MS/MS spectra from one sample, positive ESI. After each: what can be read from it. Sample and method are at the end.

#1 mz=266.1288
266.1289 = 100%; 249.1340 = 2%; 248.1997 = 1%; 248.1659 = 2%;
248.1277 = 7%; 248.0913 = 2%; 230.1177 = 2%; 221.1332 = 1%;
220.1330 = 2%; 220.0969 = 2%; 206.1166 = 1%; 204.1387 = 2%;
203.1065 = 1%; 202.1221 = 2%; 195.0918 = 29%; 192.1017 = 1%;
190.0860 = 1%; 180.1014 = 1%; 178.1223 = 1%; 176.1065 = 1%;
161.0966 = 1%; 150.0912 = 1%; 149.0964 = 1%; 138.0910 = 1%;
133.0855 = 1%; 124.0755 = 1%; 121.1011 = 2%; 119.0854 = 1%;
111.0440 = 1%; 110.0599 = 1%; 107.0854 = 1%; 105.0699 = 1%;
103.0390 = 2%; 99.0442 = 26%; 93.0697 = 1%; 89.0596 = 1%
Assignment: Unknown. Elutes at 4.0 min.

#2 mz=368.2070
368.2076 = 50% = C19H30NO6+ (precursor); 351.1813 = 13% = C19H27O6+ (NH3 lost); 351.1447 = 100%; 350.1987 = 10%;
350.1608 = 31%; 333.1707 = 49% = C19H25O5+ (H2O + NH3 lost); 333.1339 = 89%; 332.1513 = 16%;
315.1595 = 53% = C19H23O4+ (2 H2O + NH3 lost); 315.1232 = 43%; 305.1399 = 27%; 297.1490 = 20% = C19H21O3+ (H9NO3 lost);
297.1130 = 14%; 287.1643 = 17% = C18H23O3+ (CH7NO3 lost); 287.1282 = 38% = C17H19O4+ (C2H11NO2 lost); 273.1129 = 11% = C16H17O4+ (C3H13NO2 lost);
269.1538 = 22% = C18H21O2+ (CH9NO4 lost); 269.1178 = 24% = C17H17O3+ (C2H13NO3 lost); 259.1336 = 18% = C16H19O3+; 255.1387 = 11% = C17H19O2+;
245.1182 = 11%; 243.1379 = 15% = C16H19O2+; 241.1224 = 21% = C16H17O2+; 227.1068 = 18%;
225.1276 = 10% = C16H17O+; 215.1084 = 10%; 213.1272 = 12%; 203.1068 = 14% = C13H15O2+;
199.1120 = 13% = C14H15O+; 173.0965 = 10% = C12H13O+; 171.1174 = 11% = C13H15+; 157.1010 = 11% = C12H13+;
135.0802 = 10% = C9H11O+; 119.0857 = 10% = C9H11+; 109.0647 = 11% = C7H9O+; 99.0441 = 10% = C5H7O2+
Assignment: Likely formula C19H26O6 ([M+NH4]+, ion C19H30NO6+). (p = 0.92). Elutes at 4.2 min.

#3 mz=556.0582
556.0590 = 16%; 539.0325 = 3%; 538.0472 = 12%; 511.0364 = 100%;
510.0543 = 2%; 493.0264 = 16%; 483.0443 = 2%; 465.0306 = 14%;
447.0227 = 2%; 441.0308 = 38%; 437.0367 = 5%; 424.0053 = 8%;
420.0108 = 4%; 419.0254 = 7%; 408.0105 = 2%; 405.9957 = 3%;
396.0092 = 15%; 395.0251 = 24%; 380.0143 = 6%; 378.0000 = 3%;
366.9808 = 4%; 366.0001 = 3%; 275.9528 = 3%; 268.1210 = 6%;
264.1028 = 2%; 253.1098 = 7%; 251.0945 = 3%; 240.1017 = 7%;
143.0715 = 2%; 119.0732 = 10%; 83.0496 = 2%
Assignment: Precursor loses H2O to 538.0472, CH3NO to 511.0364. Elutes at 4.2 min.

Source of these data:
Source given for the study: environmental samples
Acquired on: Q Exactive
Study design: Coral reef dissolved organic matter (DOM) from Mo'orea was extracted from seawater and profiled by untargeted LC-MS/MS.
Method: Q Exactive LC-MS/MS, PPL extract
Setting: coral reef, Mo'orea
Material: seawater DOM (PPL extract)
Project: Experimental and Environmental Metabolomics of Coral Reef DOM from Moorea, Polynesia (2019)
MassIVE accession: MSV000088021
